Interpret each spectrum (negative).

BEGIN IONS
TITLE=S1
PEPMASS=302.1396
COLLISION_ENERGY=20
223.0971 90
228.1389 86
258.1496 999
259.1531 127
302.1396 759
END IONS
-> Ion C17H20NO4-, likely [M-H]- of C17H21NO4; structure open.
Possible structures for C17H21NO4 [M-H]- (probability): CCc1cc(O)cc2c3c([nH]c12)C(CC)(CC(=O)O)OCC3 (0.10); CCc1c(O)ccc2c3c([nH]c12)C(CC)(CC(=O)O)OCC3 (0.05); CCC1(CC(=O)O)OCCc2c1[nH]c1c(C(C)O)cccc21 (0.04); other (0.81)
Peaks: m/z 223.0971 C12H15O4-; m/z 228.1389 C15H18NO-; m/z 258.1496 C16H20NO2-; m/z 302.1396 precursor

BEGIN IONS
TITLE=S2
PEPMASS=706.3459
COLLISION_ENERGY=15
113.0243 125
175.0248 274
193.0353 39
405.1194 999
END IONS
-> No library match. Tentative formulas, best first: C36H52NO13- (94% of fragment height); C33H56NO13S- (100% of fragment height). Top candidate: [M-H]- of C36H53NO13. Under C36H52NO13-: fragments: 405.1194 C20H21O9-, 175.0248 C6H7O6-, 113.0243 C5H5O3-.

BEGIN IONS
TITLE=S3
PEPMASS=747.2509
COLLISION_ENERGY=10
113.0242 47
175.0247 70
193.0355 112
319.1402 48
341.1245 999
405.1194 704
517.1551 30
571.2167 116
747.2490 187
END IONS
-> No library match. Tentative formulas, best first: C29H48O20P- (100% of fragment height); C36H43O17- (100% of fragment height). Under C29H48O20P-: fragments: 571.2167 C23H40O14P-, 341.1245 C16H21O8-, 319.1402 C14H23O8-, 193.0355 C6H9O7-, 175.0247 C6H7O6-, 113.0242 C5H5O3-. Precursor loses C6H8O6 to 571.2167.

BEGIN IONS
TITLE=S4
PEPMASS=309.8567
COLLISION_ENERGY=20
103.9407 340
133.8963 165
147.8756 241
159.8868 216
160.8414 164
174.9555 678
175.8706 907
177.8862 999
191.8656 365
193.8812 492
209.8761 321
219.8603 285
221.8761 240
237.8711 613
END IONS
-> Likely inorganic or metal-containing ion.

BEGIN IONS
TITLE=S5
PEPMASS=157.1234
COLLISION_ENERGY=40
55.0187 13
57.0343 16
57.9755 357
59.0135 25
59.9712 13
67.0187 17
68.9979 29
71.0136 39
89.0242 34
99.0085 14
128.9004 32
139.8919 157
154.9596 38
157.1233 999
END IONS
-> Ion C9H17O2-, likely [M-H]- of C9H18O2; structure open.

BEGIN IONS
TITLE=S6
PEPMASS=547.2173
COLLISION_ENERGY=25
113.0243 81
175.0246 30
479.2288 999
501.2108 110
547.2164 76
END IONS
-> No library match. Tentative formulas, best first: C21H40O14P- (100% of fragment height). Precursor loses CH2O2 to 501.2108. Small ions: 113.0243 C5H5O3-.

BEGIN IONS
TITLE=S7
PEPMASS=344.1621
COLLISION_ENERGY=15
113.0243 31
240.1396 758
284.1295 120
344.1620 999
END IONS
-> Ion formula probably C18H22N3O4-.
Possible structures for C18H23N3O4 [M-H]- (probability): CCc1cccc2c3c([nH]c12)C(CC)(CC(=O)O)OCC3NC(N)=O (0.36); CCc1cccc2c3c([nH]c12)C(C(CC)C(=O)O)OCC3NC(N)=O (0.19); CCOC(=O)CC1OCC(NC(N)=O)c2c1[nH]c1c(CC)cccc21 (0.04); other (0.41)
Peaks: m/z 113.0243 C5H5O3-; m/z 240.1396 C16H18NO-; m/z 284.1295 C17H18NO3-; m/z 344.1620 precursor

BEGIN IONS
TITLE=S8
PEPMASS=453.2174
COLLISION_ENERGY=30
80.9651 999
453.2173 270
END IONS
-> Ion formula probably C20H37O9S-.
Peaks: m/z 80.9651 HO3S-; m/z 453.2173 precursor

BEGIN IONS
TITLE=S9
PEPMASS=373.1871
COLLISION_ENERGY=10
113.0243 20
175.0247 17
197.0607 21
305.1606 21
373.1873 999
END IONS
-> Ion C18H29O8-, likely [M-H]- of C18H30O8; structure open.
Peaks: m/z 113.0243 C5H5O3-; m/z 175.0247 C6H7O6-; m/z 197.0607 C13H9O2-; m/z 305.1606 C14H25O7-; m/z 373.1873 precursor

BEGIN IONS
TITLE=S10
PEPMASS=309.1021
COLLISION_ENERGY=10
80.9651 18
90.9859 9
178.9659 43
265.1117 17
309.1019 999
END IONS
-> Ion C12H21O7S-, likely [M-H]- of C12H22O7S; structure open. Class: Fatty Acyls.
Possible structures for C12H22O7S [M-H]- (probability): 1,4-bis(2-methylpropoxy)-1,4-dioxobutane-2-sulfonic acid, CC(C)COC(=O)CC(C(=O)OCC(C)C)S(=O)(=O)O (0.18); dibutyl sulfosuccinate, CCCCOC(=O)CC(C(=O)OCCCC)S(=O)(=O)O (0.09); 4-octoxy-4-oxo-2-sulfobutanoic acid, CCCCCCCCOC(=O)CC(C(=O)O)S(=O)(=O)O (0.06); 4-(2-ethylhexoxy)-4-oxo-2-sulfobutanoic acid, CCCCC(CC)COC(=O)CC(C(=O)O)S(=O)(=O)O (0.05); other (0.62)
Peaks: m/z 80.9651 HO3S-; m/z 90.9859 C2H3O2S-; m/z 178.9659 C4H3O6S-; m/z 265.1117 C11H21O5S-; m/z 309.1019 precursor

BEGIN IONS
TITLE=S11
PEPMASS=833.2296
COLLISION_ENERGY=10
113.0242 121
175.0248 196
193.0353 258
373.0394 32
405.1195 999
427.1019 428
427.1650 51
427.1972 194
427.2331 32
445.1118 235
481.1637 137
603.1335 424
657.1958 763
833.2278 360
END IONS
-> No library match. Formula: undetermined. Precursor loses C6H8O6 to 657.1958. Small ions: 113.0242 C5H5O3-.

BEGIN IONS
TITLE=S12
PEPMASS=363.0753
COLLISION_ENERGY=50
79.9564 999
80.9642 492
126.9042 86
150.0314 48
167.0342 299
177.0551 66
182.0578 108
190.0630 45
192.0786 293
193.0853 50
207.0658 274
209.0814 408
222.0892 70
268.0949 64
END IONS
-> Ion C14H19O9S-, likely [M-H]- of C14H20O9S; structure open. This scan alone may not settle the call.
Peaks: m/z 80.9642 HO3S-; m/z 167.0342 C8H7O4-; m/z 177.0551 C10H9O3-; m/z 182.0578 C9H10O4-•; m/z 192.0786 C11H12O3-•; m/z 207.0658 C11H11O4-; m/z 209.0814 C11H13O4-

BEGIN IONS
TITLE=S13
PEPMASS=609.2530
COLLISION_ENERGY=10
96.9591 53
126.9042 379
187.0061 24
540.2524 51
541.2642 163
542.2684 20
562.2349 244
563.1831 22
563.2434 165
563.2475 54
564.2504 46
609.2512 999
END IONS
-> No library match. Formula: undetermined. Precursor loses CH2O2 to 563.2475, CH2O2 to 563.2434.

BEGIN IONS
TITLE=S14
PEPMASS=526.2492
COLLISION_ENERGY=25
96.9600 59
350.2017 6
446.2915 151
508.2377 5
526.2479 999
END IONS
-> Ion formula probably C26H40NO8S-.
Possible structures for C26H41NO8S [M-H]- (probability): CC(CCC(=O)NCC(=O)O)C1CCC2C3C(O)C=C4CC(OS(=O)(=O)O)CCC4(C)C3CCC12C (0.37); CC(CCC(=O)NCC(=O)O)C1C=CC2C3CCC4CC(OS(=O)(=O)O)CCC4(C)C3CC(O)C12C (in silico) (0.03); other (0.60)
Peaks: m/z 96.9600 HO4S-; m/z 446.2915 C26H40NO5-; m/z 526.2479 precursor

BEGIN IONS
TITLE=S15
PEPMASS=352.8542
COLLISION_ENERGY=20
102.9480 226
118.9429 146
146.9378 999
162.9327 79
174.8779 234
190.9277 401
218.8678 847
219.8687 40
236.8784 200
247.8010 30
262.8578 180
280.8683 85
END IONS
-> Likely inorganic or metal-containing ion.

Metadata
Species named by the depositors: Homo sapiens
Data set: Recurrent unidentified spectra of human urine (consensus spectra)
